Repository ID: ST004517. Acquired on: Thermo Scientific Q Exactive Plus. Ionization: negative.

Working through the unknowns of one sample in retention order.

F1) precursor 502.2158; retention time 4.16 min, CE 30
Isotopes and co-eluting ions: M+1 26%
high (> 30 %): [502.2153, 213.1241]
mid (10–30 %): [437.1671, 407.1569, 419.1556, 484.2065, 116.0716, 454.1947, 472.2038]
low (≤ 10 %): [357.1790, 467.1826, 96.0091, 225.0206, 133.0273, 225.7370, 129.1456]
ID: Precursor loses CH2O to 472.2038. No formula scored well. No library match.

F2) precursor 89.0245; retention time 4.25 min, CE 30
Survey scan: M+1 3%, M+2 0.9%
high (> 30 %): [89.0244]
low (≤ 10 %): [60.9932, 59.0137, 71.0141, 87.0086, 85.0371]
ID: Precursor loses H2O to 71.0141, C2H4 to 60.9932, CH2O to 59.0137. Likely Dihydroxyacetone, O=C(CO)CO or a close isomer (C3H6O3, [M-H]-). Estimated probability 0.71.
Chance of each structure for C3H6O3 [M-H]-: 35% Dihydroxyacetone, O=C(CO)CO; 15% Lactic acid, CC(O)C(=O)O; 7% 3-hydroxypropionic acid, O=C(O)CCO; 43% not listed

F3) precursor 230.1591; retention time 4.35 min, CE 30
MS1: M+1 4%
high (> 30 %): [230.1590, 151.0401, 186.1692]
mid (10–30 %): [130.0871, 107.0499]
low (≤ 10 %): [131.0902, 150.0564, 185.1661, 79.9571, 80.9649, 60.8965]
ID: Precursor loses CO2 to 186.1692. Ion formula probably C11H21N2O3-. The selected precursor is its M+1 isotope peak.

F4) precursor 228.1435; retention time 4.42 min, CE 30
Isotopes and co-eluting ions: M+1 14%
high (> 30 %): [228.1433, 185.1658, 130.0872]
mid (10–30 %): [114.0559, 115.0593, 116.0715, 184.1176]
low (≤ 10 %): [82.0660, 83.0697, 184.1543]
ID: Ion formula C11H19N2O3-; adduct and structure open. The selected precursor is its M+1 isotope peak.

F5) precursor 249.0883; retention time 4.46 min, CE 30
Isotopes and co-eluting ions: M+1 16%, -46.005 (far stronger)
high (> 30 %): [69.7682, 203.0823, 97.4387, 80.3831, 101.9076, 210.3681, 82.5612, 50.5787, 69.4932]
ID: Precursor loses CH2O2 to 203.0823. Ion formula C12H13N2O4-; adduct and structure open. This scan alone may not settle the call. Much of the strong signal is not assigned to this ion.

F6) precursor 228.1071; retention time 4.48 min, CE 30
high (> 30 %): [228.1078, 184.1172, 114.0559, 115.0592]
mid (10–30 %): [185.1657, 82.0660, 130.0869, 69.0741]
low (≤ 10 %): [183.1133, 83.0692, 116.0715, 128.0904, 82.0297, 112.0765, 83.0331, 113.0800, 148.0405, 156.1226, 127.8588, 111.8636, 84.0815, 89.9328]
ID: Precursor loses CO2 to 184.1172. Ion formula C10H15N2O4-; adduct and structure open. The selected precursor is its M+1 isotope peak. The spectrum may be mixed.

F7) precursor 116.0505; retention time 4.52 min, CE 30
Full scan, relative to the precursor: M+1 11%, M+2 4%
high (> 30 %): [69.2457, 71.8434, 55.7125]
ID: Ion formula C8H6N-; adduct and structure open. Possibly formed in the source. Much of the strong signal is not assigned to this ion.

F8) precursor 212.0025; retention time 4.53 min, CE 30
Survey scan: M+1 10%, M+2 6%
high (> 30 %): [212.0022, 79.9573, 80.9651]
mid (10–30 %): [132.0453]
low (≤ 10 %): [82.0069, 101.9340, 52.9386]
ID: Precursor loses SO3 to 132.0453. Tentatively Indoxyl sulfate, O=S(=O)(O)Oc1c[nH]c2ccccc12 (C8H7NO4S, [M-H]-). Class: Organic sulfuric acids and derivatives. Estimated probability 0.64.
Chance of each structure for C8H7NO4S [M-H]-: 64% Indoxyl sulfate, O=S(=O)(O)Oc1c[nH]c2ccccc12; 3% O=S(=O)(O)Oc1ccc2[nH]ccc2c1 (in silico); 33% not listed

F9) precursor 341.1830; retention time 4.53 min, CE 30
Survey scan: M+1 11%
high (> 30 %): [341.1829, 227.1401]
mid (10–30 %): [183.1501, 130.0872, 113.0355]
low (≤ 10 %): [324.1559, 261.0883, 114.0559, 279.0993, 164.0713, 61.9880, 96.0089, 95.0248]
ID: Precursor loses NH3 to 324.1559. Ion formula probably C15H25N4O5-. Estimated probability 0.77.

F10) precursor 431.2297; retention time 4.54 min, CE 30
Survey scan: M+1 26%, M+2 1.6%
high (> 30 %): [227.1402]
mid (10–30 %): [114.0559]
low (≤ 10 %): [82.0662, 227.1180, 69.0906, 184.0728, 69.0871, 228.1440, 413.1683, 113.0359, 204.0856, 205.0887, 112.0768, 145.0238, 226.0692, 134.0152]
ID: No formula scored well. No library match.

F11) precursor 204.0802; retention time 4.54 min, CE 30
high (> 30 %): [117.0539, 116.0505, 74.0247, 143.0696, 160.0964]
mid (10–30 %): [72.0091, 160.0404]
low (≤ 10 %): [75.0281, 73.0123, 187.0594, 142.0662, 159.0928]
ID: No formula scored well. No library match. The spectrum may be mixed.

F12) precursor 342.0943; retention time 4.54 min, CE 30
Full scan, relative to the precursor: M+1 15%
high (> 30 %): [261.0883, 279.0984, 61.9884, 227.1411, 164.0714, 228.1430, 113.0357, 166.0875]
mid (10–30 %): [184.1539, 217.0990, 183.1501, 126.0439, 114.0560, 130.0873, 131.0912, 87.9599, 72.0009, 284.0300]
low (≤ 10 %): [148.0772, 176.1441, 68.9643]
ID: Candidate ion formulas, none certain: C13H16N3O8- (score 0.78, explains 61%). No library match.

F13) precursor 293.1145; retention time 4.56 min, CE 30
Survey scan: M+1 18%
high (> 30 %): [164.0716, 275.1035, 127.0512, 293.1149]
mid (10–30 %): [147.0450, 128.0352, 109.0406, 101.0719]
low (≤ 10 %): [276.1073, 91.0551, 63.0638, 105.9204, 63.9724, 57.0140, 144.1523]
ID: Precursor loses H2O to 275.1035, C5H7NO3 to 164.0716. Likely 4-amino-4-[(1-carboxy-2-phenylethyl)carbamoyl]butanoic acid, NC(CCC(=O)O)C(=O)NC(Cc1ccccc1)C(=O)O or a close isomer (C14H18N2O5, [M-H]-). Class: Carboxylic acids and derivatives. Estimated probability 0.72.
Chance of each structure for C14H18N2O5 [M-H]-: 72% 4-amino-4-[(1-carboxy-2-phenylethyl)carbamoyl]butanoic acid, NC(CCC(=O)O)C(=O)NC(Cc1ccccc1)C(=O)O; 8% Glutamylphenylalanine, NC(CCC(=O)NC(Cc1ccccc1)C(=O)O)C(=O)O; 20% not listed

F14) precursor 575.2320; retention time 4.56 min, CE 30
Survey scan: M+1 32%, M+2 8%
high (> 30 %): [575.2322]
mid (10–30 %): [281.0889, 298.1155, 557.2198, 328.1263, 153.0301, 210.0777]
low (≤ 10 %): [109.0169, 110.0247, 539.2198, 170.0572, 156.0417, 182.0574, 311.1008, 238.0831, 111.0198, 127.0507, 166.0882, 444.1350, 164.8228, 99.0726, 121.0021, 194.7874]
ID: Precursor loses H2O to 557.2198. No formula scored well. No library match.

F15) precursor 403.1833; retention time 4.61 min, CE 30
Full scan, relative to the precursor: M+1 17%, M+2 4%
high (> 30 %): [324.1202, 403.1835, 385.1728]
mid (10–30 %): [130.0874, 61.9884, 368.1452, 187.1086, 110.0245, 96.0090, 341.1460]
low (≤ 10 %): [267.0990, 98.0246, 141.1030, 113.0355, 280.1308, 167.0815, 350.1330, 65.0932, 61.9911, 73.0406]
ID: Precursor loses H2O to 385.1728, H2O + NH3 to 368.1452. Ion formula probably C16H27N4O8-. Estimated probability 0.71.

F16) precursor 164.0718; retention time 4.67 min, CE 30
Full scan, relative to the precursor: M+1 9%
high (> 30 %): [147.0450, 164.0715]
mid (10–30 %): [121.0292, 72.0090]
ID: Precursor loses NH3 to 147.0450. Likely Phenylalanine, NC(Cc1ccccc1)C(=O)O or a close isomer (C9H11NO2, [M-H]-). Estimated probability 0.88.
Chance of each structure for C9H11NO2 [M-H]-: 47% Phenylalanine, NC(Cc1ccccc1)C(=O)O; 53% not listed
